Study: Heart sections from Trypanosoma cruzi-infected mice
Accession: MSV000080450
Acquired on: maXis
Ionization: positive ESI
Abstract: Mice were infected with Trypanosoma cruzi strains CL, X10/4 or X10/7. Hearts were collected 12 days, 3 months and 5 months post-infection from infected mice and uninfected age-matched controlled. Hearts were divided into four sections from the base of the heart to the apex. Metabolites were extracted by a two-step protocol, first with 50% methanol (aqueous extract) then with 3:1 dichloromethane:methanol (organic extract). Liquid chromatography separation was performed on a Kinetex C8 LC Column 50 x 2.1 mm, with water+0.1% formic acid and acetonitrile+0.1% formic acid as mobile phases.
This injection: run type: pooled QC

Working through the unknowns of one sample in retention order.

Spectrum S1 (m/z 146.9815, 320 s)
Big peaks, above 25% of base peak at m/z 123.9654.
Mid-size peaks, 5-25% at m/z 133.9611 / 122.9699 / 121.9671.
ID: Likely inorganic or metal-containing ion. Estimated probability 0.80.

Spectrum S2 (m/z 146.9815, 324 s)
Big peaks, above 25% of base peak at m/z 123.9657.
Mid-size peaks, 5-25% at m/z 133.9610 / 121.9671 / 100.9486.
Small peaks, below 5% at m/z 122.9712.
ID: Likely inorganic or metal-containing ion. Estimated probability 0.80.

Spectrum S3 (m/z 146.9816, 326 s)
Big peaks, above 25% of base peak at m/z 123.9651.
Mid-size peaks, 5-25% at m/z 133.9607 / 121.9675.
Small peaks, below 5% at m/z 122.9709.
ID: Likely inorganic or metal-containing ion. Estimated probability 0.80.

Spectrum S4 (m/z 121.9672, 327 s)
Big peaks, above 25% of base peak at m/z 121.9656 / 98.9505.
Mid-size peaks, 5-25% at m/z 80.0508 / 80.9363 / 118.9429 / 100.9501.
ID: Likely inorganic or metal-containing ion. A better scan would help confirm this. Estimated probability 0.53.

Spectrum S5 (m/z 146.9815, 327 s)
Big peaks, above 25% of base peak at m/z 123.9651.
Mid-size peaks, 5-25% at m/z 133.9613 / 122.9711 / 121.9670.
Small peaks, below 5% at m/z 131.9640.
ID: Likely inorganic or metal-containing ion. Estimated probability 0.80.

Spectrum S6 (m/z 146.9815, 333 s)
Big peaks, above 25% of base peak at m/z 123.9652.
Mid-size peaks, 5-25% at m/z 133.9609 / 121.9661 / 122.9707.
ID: Likely inorganic or metal-containing ion. Estimated probability 0.80.

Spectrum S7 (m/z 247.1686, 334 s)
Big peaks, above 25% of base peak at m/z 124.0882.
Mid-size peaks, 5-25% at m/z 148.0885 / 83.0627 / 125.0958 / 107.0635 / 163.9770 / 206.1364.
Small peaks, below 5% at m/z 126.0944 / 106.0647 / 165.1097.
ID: Ion formula probably C12H19N6+. Estimated probability 0.74.
Peak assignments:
  m/z 83.0627 C4H7N2+
  m/z 106.0647 C7H8N+
  m/z 124.0882 C6H10N3+
  m/z 148.0885 C8H10N3+

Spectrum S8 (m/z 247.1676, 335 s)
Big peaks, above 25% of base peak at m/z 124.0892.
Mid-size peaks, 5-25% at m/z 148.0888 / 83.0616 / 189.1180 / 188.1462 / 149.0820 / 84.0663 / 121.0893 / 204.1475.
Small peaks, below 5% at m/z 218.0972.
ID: Ion formula probably C12H19N6+. Estimated probability 0.74.
Peak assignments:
  m/z 83.0616 C4H7N2+
  m/z 124.0892 C6H10N3+
  m/z 148.0888 C8H10N3+
  m/z 149.0820 C7H9N4+
